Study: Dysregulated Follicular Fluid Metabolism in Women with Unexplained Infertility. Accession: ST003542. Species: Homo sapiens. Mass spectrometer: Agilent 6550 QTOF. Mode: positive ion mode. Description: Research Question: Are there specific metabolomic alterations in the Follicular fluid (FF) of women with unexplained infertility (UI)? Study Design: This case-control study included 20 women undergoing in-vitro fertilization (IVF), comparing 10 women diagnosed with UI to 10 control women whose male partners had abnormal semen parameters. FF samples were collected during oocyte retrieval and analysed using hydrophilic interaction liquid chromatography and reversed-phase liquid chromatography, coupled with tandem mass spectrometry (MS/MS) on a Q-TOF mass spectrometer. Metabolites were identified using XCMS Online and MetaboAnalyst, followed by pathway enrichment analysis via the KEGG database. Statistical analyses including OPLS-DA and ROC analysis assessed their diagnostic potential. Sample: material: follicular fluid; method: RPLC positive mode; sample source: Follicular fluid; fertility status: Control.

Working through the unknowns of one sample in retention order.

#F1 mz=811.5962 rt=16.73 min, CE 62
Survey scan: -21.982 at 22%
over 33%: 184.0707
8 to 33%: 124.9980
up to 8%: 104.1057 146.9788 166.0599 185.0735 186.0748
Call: Composition C46H85NO8P+; not identified further. The selected precursor is its M+1 isotope peak. (p = 0.96)

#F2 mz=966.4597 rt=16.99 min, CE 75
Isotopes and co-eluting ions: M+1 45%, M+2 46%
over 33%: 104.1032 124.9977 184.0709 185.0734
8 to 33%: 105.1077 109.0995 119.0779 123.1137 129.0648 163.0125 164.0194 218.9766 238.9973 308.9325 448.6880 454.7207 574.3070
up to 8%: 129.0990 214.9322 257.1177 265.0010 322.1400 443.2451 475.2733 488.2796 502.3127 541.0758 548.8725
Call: Low-mass fragments fit 129.0648 C5H9N2O2+, 109.0995 C8H13+. No formula scored well. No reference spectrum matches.

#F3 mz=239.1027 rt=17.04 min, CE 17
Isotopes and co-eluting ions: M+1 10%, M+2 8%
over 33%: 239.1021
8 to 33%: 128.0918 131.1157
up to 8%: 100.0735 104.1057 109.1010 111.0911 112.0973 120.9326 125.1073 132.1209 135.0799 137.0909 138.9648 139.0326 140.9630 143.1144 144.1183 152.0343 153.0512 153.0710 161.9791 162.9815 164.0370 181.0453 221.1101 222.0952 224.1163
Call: Low-mass fragments fit 135.0799 C9H11O+, 111.0911 C6H11N2+, 109.1010 C8H13+, 104.1057 C5H14NO+. No formula scored well. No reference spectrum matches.

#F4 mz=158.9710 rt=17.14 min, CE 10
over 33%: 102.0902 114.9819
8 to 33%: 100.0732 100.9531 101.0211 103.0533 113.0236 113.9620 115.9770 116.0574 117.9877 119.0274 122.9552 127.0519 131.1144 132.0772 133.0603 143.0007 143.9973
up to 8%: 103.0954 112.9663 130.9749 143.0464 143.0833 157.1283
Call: Neutral losses: CO2 to 114.9819. No formula scored well. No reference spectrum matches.

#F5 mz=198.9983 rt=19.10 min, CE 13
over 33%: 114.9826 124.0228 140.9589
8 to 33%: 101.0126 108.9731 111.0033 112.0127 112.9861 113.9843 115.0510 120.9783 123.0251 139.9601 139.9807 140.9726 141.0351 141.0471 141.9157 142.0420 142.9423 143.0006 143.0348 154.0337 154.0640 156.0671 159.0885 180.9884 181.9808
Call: Neutral losses: H2O to 180.9884. No formula scored well. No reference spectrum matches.

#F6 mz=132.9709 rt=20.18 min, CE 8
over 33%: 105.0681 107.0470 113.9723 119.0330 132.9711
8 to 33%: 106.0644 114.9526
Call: No formula scored well. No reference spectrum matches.

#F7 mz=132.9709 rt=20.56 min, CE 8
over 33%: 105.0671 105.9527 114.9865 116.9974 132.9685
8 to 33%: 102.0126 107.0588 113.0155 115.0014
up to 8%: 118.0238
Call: No formula scored well. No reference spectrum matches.

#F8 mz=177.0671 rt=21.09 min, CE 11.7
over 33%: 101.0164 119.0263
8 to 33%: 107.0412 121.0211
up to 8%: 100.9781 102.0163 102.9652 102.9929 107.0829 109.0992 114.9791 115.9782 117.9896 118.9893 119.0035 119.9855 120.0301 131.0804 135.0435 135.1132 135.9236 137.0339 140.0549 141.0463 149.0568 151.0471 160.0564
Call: Tentative formulas, best first: C6H13N2O2S+, score 0.09. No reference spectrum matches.
